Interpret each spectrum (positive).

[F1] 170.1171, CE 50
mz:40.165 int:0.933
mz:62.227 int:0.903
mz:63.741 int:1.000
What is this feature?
Composition C9H16NO2+; not identified further. This scan alone may not settle the call. Some main peaks are unassigned, so the spectrum may be mixed. Eluted at 984 s.

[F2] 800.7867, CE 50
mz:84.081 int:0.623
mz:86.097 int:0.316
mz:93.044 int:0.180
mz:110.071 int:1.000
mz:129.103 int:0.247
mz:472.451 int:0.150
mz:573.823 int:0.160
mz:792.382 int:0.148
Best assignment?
No formula scored well. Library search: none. Eluted at 984 s.

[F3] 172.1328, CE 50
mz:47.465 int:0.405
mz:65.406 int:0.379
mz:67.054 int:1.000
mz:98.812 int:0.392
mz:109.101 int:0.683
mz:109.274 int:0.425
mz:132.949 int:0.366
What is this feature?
Composition C9H18NO2+; not identified further. Some main peaks are unassigned, so the spectrum may be mixed. Eluted at 984 s.

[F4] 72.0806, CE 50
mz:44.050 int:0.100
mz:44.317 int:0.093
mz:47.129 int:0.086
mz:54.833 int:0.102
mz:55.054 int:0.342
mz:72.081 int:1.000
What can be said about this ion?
Precursor loses NH3 to 55.054, C2H4 to 44.050. Likely formula C4H9N ([M+H]+, ion C4H10N+). Eluted at 984 s.
Chance of each structure: 0.22 Pyrrolidine, C1CCNC1 as [M+H]+; 0.03 1-aminobutan-2-ol, CCC(O)CN as [M+H-H2O]+; 0.75 other

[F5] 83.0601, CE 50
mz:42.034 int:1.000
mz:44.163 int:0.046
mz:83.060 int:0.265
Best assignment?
Composition C4H7N2+; not identified further. This scan alone may not settle the call. Eluted at 984 s.

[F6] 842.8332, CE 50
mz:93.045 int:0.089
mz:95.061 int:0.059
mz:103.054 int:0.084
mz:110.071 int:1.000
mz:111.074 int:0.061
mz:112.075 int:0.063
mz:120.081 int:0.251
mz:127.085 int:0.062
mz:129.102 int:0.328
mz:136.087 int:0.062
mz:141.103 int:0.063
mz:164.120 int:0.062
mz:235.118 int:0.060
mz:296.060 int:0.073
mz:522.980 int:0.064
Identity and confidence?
No formula scored well. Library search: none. The spectrum may be mixed. Eluted at 984 s.

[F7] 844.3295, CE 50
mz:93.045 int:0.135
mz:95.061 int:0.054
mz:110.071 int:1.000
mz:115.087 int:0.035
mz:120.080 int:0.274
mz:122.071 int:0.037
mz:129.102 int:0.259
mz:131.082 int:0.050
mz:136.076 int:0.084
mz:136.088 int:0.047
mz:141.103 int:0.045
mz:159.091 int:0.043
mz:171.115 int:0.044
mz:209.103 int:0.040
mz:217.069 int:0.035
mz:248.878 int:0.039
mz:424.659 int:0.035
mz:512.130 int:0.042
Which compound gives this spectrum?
No formula scored well. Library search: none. The spectrum may be mixed. Eluted at 985 s.

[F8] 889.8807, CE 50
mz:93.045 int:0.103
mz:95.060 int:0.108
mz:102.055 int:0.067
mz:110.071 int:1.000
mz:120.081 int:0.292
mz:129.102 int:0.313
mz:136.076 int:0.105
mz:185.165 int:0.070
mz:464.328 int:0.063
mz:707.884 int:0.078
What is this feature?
No formula scored well. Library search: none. The spectrum may be mixed. Eluted at 985 s.

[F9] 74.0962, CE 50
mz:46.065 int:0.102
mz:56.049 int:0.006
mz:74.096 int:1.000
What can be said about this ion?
Precursor loses C2H4 to 46.065. Composition C4H12N+; not identified further. Class: Organonitrogen compounds. Possibly formed in the source. Eluted at 985 s.

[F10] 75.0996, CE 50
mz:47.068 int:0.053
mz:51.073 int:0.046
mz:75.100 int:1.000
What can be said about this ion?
Precursor loses C2H4 to 47.068. Composition C4H12N+; not identified further. What was isolated is the M+1 isotope of that ion. Eluted at 985 s.

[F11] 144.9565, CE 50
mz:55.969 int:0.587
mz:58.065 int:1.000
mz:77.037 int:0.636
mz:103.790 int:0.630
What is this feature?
Reads as inorganic or metal-containing ion. This scan alone may not settle the call. Eluted at 985 s.

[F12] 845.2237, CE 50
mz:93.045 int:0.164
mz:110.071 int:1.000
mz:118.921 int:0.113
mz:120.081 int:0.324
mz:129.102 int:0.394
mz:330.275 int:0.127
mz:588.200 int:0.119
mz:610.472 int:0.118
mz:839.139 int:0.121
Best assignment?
No formula scored well. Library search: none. Eluted at 985 s.

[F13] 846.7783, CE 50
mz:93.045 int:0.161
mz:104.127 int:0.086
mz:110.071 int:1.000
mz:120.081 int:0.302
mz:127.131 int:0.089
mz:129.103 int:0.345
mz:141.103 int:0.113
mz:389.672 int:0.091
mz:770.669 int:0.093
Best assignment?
No formula scored well. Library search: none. The spectrum may be mixed. Eluted at 985 s.

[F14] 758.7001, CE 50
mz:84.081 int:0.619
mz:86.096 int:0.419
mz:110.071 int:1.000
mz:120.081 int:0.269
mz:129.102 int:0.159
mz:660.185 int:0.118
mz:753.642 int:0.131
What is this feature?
No formula scored well. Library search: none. The spectrum may be mixed. Eluted at 986 s.

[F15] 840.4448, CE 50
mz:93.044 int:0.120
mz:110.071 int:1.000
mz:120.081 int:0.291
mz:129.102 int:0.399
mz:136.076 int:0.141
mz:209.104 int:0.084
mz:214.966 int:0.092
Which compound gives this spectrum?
No formula scored well. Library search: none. The spectrum may be mixed. Eluted at 986 s.

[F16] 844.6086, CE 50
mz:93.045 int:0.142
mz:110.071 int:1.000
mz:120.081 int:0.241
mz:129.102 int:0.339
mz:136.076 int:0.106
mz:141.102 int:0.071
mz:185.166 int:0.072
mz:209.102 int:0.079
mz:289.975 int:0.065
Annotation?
No formula scored well. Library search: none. Eluted at 986 s.

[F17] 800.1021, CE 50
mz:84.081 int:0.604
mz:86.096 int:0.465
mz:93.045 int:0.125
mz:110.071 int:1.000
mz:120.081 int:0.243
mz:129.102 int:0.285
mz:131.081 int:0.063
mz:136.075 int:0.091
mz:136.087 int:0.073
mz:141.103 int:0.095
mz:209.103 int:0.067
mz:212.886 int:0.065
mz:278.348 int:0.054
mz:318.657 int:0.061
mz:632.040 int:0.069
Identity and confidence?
No formula scored well. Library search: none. The spectrum may be mixed. Eluted at 987 s.

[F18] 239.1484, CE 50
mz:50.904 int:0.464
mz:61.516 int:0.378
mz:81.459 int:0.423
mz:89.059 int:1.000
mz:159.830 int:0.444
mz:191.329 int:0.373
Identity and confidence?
Likely formula C10H22O6 ([M+H]+, ion C10H23O6+). Some main peaks are unassigned, so the spectrum may be mixed. Eluted at 987 s.

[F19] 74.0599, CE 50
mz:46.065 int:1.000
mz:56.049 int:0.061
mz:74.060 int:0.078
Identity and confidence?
Precursor loses CO to 46.065. Tentatively Dimethylformamide, CN(C)C=O (C3H7NO, [M+H]+). The spectrum may be mixed. Eluted at 987 s.
Chance of each structure for C3H7NO [M+H]+: 0.53 Dimethylformamide, CN(C)C=O; 0.13 N-Methylacetamide, CNC(C)=O; 0.04 Aminoacetone, CC(=O)CN; 0.03 Propanamide, CCC(N)=O; 0.27 other

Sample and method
Species: Homo sapiens (uninfected)
MS platform: Thermo Orbitrap Exploris 240
This injection: dose: 41 µM; material: red blood cells; health: uninfected; time: 8 h; chromatography: HILIC; Atlantis Premier BEH Z-HILIC (100 x 2.1mm, 1.7um)
Title: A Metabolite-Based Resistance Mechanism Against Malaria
